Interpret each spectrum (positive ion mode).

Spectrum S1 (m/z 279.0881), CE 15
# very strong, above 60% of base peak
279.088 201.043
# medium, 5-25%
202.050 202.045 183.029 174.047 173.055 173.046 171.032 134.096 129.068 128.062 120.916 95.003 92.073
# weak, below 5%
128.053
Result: Reads as iron adduct ion (FeC14H23S+). Confidence 0.65. RT = 1.8 min

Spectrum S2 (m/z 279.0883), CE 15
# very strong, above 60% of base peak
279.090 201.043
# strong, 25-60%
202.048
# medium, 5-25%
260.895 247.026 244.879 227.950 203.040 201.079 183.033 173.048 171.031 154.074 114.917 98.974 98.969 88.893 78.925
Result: Neutral losses: C6H6 to 201.043. Ranked ion formulas (unconfirmed): C14H16ClN2O2+ (score 0.44, explains 50%). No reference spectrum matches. RT = 1.9 min

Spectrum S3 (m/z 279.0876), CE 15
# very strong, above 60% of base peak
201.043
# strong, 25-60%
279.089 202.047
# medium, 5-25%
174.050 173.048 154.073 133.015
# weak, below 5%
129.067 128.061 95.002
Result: Reads as iron adduct ion (FeC14H23S+). Confidence 0.65. RT = 2.1 min

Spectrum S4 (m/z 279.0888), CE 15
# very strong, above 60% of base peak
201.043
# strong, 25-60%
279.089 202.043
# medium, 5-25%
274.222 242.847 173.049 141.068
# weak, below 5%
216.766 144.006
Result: Reads as iron adduct ion (FeC14H23S+). Confidence 0.65. RT = 2.3 min

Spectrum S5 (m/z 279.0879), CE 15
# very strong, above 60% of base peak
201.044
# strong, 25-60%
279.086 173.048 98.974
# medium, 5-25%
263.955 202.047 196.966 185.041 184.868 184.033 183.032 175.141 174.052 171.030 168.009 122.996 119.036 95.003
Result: Reads as iron adduct ion (FeC14H23S+). Confidence 0.65. RT = 2.3 min

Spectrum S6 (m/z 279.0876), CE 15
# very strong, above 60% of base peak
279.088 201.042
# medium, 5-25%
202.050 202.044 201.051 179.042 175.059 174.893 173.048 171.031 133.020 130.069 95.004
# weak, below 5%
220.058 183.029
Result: Reads as iron adduct ion (FeC14H23S+). Confidence 0.65. RT = 2.4 min

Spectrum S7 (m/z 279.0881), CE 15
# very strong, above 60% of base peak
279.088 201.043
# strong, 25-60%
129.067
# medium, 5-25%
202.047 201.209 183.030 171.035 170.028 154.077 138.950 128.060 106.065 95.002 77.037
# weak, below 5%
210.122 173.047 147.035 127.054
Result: Neutral losses: C6H6 to 201.043. Ranked ion formulas (unconfirmed): C12H12FN4O3+ (score 0.30, explains 89%). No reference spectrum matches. RT = 2.2 min

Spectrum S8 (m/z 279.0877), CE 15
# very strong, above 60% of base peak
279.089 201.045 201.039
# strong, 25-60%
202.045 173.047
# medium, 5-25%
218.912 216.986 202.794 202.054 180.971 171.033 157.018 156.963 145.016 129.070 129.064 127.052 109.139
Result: Neutral losses: C6H6 to 201.039. Ranked ion formulas (unconfirmed): C15H11N4O2+ (score 0.26, explains 61%). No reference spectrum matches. RT = 2.4 min

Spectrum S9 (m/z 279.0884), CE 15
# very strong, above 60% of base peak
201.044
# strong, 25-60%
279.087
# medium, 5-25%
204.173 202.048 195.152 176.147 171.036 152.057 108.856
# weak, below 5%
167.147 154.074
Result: Ranked ion formulas (unconfirmed): C12H12FN4O3+ (score 0.20, explains 66%). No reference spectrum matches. RT = 2.0 min

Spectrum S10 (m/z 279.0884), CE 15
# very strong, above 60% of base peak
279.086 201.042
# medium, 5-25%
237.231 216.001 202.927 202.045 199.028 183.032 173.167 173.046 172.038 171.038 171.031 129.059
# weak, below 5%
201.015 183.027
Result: Neutral losses: C6H6 to 201.042. Ranked ion formulas (unconfirmed): C12H12FN4O3+ (score 0.13, explains 76%). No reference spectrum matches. RT = 2.2 min

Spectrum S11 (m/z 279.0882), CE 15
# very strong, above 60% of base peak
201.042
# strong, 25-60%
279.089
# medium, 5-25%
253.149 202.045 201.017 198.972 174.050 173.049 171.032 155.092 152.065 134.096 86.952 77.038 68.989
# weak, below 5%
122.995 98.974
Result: Reads as iron adduct ion (FeC14H23S+). Confidence 0.65. RT = 2.1 min

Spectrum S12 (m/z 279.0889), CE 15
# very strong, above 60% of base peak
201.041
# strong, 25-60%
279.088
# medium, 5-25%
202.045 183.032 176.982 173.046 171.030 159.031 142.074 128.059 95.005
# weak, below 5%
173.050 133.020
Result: [M+H]+ of C18H15OP, probably Triphenylphosphine oxide, O=P(c1ccccc1)(c1ccccc1)c1ccccc1. Much of the strong signal is not assigned to this ion. RT = 2.5 min

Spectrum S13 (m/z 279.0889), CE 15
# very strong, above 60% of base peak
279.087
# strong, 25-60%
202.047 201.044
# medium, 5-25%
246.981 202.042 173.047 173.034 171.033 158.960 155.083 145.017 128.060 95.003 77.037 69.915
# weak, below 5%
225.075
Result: Ranked ion formulas (unconfirmed): C12H12FN4O3+ (score 0.27, explains 85%). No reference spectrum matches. RT = 2.4 min

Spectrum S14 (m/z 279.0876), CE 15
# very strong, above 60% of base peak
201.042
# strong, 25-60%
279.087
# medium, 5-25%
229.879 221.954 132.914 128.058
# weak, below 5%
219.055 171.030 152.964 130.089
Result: Neutral losses: C6H6 to 201.042. Ranked ion formulas (unconfirmed): C12H12FN4O3+ (score 0.20, explains 66%). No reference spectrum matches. RT = 2.1 min

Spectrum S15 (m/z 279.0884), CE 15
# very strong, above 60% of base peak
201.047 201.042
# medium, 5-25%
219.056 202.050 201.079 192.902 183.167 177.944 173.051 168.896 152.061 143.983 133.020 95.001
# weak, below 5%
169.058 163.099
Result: Neutral losses: C6H6 to 201.042. Ranked ion formulas (unconfirmed): C13H16N2O3P+ (score 0.18, explains 78%). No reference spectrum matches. RT = 2.1 min

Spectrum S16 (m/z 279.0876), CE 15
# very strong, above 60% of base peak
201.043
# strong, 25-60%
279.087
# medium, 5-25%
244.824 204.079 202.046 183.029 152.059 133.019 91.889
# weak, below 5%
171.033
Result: Ranked ion formulas (unconfirmed): C12H12FN4O3+ (score 0.29, explains 88%). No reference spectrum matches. RT = 2.3 min

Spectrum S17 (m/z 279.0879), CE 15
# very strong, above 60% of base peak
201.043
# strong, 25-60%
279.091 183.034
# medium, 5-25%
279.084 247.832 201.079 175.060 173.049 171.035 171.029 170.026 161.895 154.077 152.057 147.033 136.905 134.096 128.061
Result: Neutral losses: C6H6 to 201.043. Ranked ion formulas (unconfirmed): C12H12FN4O3+ (score 0.27, explains 84%). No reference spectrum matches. RT = 2.3 min

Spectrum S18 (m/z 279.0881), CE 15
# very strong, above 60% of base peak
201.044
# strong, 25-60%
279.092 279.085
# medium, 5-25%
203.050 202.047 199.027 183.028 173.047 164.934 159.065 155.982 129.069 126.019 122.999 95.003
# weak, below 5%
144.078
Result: Ranked ion formulas (unconfirmed): C12H12FN4O3+ (score 0.30, explains 88%). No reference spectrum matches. RT = 2.1 min

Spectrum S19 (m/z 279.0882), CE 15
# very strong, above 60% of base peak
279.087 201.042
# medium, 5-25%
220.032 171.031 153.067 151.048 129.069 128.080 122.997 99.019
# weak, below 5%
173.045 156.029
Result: Neutral losses: C6H6 to 201.042. Ranked ion formulas (unconfirmed): C12H12FN4O3+ (score 0.10, explains 88%). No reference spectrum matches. RT = 2.0 min

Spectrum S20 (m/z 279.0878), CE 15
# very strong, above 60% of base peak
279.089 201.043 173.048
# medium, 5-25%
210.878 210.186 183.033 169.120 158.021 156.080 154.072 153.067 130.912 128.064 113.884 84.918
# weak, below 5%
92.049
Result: Reads as iron adduct ion (FeC14H23S+). Confidence 0.65. RT = 2.2 min

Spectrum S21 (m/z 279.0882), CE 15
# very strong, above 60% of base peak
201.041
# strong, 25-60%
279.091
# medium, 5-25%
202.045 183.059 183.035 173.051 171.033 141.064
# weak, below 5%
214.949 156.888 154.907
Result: Reads as iron adduct ion (FeC14H23S+). Confidence 0.65. RT = 2.5 min

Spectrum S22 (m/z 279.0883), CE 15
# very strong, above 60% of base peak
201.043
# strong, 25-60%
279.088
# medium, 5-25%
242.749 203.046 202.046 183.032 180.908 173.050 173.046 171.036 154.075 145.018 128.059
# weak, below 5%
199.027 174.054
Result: Neutral losses: C6H6 to 201.043. Ranked ion formulas (unconfirmed): C12H12FN4O3+ (score 0.28, explains 86%). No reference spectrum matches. RT = 1.9 min

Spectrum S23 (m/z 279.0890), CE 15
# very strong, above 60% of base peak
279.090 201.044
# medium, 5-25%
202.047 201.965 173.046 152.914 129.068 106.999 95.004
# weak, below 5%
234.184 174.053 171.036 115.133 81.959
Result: [M+H]+ of C18H15OP; best candidate, uncertain: Triphenylphosphine oxide, O=P(c1ccccc1)(c1ccccc1)c1ccccc1. Likely class: Benzene and substituted derivatives. Confidence 0.69. RT = 2.2 min.
Fragment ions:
- m/z 279.090 C18H16OP+ precursor
- m/z 201.044 C12H10OP+ (loss of C6H6)
Candidates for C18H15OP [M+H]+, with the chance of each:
- 0.69 Triphenylphosphine oxide, O=P(c1ccccc1)(c1ccccc1)c1ccccc1
- 0.03 5-phenyl-8,9-dihydrobenzo[b]phosphindole 5-oxide, O=P1(c2ccccc2)C2=C(CCC=C2)c2ccccc21
- 0.28 other

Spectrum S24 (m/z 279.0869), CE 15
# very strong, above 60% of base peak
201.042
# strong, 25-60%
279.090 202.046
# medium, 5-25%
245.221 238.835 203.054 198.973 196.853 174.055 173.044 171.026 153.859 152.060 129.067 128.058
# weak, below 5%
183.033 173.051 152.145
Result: Reads as iron adduct ion (FeC14H23S+). Confidence 0.65. RT = 2.4 min

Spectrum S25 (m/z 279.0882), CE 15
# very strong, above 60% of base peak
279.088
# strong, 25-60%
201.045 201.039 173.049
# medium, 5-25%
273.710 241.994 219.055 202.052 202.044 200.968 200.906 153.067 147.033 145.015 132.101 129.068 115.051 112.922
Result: Neutral losses: C6H6 to 201.039. Ranked ion formulas (unconfirmed): C14H16ClN2O2+ (score 0.59, explains 70%). Top candidate: [M+H]+ of C14H15ClN2O2. Under C14H16ClN2O2+: assigned ions: 219.055 C13H12ClO+, 201.045 C13H10Cl+, 201.039 C8H10ClN2O2+, 173.049 C7H10ClN2O+, 147.033 C5H8ClN2O+, 145.015 C5H6ClN2O+, 129.068 C10H9+, 115.051 C4H7N2O2+. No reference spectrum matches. RT = 2.5 min

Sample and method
Mass spectrometer: Waters SYNAPT G2-S
